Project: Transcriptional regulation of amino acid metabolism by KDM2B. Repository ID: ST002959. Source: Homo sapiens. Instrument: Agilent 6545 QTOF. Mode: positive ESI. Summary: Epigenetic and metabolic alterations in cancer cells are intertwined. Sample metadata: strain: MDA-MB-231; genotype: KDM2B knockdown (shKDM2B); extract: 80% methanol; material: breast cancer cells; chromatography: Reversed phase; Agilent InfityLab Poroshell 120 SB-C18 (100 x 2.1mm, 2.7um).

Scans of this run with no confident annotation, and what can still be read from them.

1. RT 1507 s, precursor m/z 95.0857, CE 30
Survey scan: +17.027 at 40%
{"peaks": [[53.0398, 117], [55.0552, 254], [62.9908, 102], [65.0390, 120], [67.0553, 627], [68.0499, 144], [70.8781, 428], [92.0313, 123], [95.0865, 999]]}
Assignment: Ion formula C7H11+; adduct and structure open. This scan alone may not settle the call. (p = 0.98).
Candidates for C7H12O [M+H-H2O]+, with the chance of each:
2E,4Z-Heptadien-1-ol, CCC=CC=CCO 0.12
none of these 0.88
Assigned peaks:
m/z 95.0865 C7H11+ precursor
m/z 67.0553 C5H7+ (C2H4 lost)
m/z 65.0390 C5H5+ (C2H6 lost)
m/z 55.0552 C4H7+ (C3H4 lost)

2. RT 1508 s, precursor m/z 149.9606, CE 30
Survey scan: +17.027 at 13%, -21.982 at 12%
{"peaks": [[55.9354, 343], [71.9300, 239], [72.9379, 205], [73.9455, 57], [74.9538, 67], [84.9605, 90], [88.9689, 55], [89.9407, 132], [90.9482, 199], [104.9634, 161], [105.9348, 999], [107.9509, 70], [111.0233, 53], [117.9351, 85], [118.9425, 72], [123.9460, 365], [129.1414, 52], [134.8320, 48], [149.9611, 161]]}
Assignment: Likely inorganic or metal-containing ion. (p = 0.80)

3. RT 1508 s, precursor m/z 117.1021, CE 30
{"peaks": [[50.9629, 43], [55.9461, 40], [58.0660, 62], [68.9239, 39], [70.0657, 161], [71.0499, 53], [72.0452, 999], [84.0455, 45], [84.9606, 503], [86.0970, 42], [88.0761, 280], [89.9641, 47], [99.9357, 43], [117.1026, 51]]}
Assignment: C5H13N2O+; most likely C5H12N2O as [M+H]+. No structure assigned. (p = 0.90) The spectrum may be mixed.
Candidates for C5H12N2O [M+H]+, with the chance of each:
Tetramethylurea, CN(C)C(=O)N(C)C 0.53
3-amino-N,N-dimethylpropanamide, CN(C)C(=O)CCN 0.03
none of these 0.44
Assigned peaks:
m/z 117.1026 C5H13N2O+ precursor
m/z 88.0761 C4H10NO+ (CH3N lost)
m/z 72.0452 C3H6NO+ (C2H7N lost)
m/z 71.0499 C4H7O+ (CH6N2 lost)
m/z 70.0657 C4H8N+ (CH5NO lost)
m/z 58.0660 C3H8N+ (C2H5NO lost)

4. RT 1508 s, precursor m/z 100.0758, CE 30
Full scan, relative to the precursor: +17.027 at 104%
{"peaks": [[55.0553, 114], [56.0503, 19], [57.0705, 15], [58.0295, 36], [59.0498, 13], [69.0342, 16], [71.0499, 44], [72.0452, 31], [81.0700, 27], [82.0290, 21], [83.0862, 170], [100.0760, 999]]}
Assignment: Tentative composition C5H10NO+. (p = 0.85).
Assigned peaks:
m/z 100.0760 C5H10NO+ precursor
m/z 72.0452 C3H6NO+ (C2H4 lost)
m/z 71.0499 C4H7O+ (CH3N lost)
m/z 69.0342 C4H5O+ (CH5N lost)
m/z 59.0498 C3H7O+ (C2H3N lost)
m/z 58.0295 C2H4NO+ (C3H6 lost)
m/z 57.0705 C4H9+ (HNCO lost)
m/z 56.0503 C3H6N+ (C2H4O lost)
m/z 55.0553 C4H7+ (CH3NO lost)

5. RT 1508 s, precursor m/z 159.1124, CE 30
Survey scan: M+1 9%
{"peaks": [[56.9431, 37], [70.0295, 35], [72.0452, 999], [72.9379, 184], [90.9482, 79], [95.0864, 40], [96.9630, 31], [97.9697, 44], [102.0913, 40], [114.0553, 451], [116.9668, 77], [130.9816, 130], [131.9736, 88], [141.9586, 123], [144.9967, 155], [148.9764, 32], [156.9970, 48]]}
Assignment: Tentatively N,N-dimethylmorpholine-4-carboxamide, CN(C)C(=O)N1CCOCC1 or a related isomer (C7H14N2O2, [M+H]+). (p = 0.51).
Candidates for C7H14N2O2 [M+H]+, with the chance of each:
N,N-dimethylmorpholine-4-carboxamide, CN(C)C(=O)N1CCOCC1 0.47
none of these 0.53
Assigned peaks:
m/z 114.0553 C5H8NO2+ (C2H7N lost)
m/z 102.0913 C5H12NO+ (C2H3NO lost)
m/z 72.0452 C3H6NO+ (C4H9NO lost)

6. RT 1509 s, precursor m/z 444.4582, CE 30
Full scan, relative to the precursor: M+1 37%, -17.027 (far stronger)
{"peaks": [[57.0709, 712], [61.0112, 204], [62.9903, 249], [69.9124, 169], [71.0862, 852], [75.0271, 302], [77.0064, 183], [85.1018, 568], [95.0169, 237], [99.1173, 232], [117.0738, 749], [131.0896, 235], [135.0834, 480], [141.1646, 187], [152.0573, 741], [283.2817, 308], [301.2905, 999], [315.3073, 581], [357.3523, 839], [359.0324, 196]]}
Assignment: By mass alone: 141.1646 C10H21+, 99.1173 C7H15+, 85.1018 C6H13+, 71.0862 C5H11+. No confident formula. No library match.

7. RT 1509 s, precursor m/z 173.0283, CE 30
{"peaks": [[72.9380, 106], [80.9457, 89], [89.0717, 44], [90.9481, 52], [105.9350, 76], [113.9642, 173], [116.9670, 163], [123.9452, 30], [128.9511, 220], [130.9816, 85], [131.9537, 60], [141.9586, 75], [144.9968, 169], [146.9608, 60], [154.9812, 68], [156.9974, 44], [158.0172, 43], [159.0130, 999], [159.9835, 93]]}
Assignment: Likely inorganic or metal-containing ion. (p = 0.80)

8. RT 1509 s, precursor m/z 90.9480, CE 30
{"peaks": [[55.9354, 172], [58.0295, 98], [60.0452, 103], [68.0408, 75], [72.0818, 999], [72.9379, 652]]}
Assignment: Mass differences fit H2O to 72.9379. No confident formula. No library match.
